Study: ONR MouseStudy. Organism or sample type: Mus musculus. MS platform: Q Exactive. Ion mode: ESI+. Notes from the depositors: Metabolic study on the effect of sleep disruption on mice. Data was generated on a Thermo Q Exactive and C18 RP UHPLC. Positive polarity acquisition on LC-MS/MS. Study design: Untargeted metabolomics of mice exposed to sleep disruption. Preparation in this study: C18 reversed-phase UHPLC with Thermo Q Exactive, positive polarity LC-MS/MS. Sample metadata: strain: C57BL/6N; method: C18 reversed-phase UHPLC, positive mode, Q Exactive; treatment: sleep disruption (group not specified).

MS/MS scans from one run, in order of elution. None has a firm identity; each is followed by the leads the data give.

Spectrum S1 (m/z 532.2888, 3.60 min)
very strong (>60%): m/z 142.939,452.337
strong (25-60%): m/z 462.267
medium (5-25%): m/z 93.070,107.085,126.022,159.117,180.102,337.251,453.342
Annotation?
Small ions: 159.117 C12H15+, 107.085 C8H11+, 93.070 C7H9+.

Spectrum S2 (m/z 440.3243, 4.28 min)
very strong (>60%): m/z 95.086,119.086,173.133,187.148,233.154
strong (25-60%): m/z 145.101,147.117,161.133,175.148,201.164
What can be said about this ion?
The ion is C29H43O3+. What was isolated is the M+1 isotope of that ion. Estimated probability 0.93.

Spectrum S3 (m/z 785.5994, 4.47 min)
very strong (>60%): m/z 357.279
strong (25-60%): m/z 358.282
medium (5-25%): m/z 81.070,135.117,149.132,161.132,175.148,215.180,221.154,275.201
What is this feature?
Small ions: 161.132 C12H17+, 149.132 C11H17+, 135.117 C10H15+, 81.070 C6H9+.

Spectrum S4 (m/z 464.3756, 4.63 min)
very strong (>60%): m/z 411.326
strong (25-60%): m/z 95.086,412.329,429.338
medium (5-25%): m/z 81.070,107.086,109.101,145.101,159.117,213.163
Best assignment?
Neutral losses: H2O + NH3 to 429.338. Small ions: 159.117 C12H15+, 145.101 C11H13+, 109.101 C8H13+, 107.086 C8H11+, 95.086 C7H11+, 81.070 C6H9+.

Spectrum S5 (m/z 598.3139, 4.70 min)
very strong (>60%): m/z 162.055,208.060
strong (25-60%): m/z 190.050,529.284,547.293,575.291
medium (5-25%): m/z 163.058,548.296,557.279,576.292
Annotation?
Unassigned.

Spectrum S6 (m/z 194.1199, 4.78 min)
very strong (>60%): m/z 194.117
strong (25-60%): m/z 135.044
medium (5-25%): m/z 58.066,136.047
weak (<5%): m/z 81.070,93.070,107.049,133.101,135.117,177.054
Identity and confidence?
C11H16NO2+; most likely C11H15NO2 as [M+H]+. No structure assigned. Estimated probability 0.83.
Fragment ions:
- 58.066 C3H8N+ (C8H8O2 lost)
- 81.070 C6H9+ (C5H7NO2 lost)
- 93.070 C7H9+ (C4H7NO2 lost)
- 107.049 C7H7O+ (C4H9NO lost)
- 135.044 C8H7O2+ (C3H9N lost)
- 135.117 C10H15+ (CHNO2 lost)
- 194.117 precursor
Ranked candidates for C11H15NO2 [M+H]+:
- Butyl 4-aminobenzoate, CCCCOC(=O)c1ccc(N)cc1 (0.34)
- pentyl pyridine-4-carboxylate, CCCCCOC(=O)c1ccncc1 (0.04)
- other (0.62)

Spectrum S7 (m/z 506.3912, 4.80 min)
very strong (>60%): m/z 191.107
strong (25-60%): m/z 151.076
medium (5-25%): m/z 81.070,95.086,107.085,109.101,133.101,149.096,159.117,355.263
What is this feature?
Small ions: 159.117 C12H15+, 149.096 C10H13O+, 109.101 C8H13+, 107.085 C8H11+, 95.086 C7H11+, 81.070 C6H9+.

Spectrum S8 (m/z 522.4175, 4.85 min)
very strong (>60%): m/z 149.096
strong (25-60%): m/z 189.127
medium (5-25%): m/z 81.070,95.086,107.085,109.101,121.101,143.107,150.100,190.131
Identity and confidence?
Small ions: 149.096 C10H13O+, 109.101 C8H13+, 107.085 C8H11+, 95.086 C7H11+, 81.070 C6H9+. Ranked ion formulas (unconfirmed): C31H56NO5+ (score 0.26, explains 91%); C28H60NO5S+ (score 0.08, explains 91%).

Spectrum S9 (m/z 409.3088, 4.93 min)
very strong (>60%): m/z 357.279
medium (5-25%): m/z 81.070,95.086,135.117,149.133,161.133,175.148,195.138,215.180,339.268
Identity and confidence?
Tentative composition C28H41O2+. Possibly formed in the source. Estimated probability 0.79.
Fragment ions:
- 81.070 C6H9+
- 95.086 C7H11+
- 135.117 C10H15+
- 149.133 C11H17+
- 161.133 C12H17+
- 175.148 C13H19+
- 195.138 C12H19O2+
- 215.180 C16H23+ (C12H18O2 lost)
- 339.268 C24H35O+ (C4H6O lost)
- 357.279 C24H37O2+ (C4H4 lost)

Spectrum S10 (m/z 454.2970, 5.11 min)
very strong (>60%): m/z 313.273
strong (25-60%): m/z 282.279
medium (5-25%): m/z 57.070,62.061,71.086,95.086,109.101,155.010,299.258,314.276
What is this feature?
Small ions: 109.101 C8H13+, 95.086 C7H11+, 71.086 C5H11+, 62.061 C2H8NO+, 57.070 C4H9+. Ranked ion formulas (unconfirmed): C28H40NO4+ (score 0.10, explains 81%).
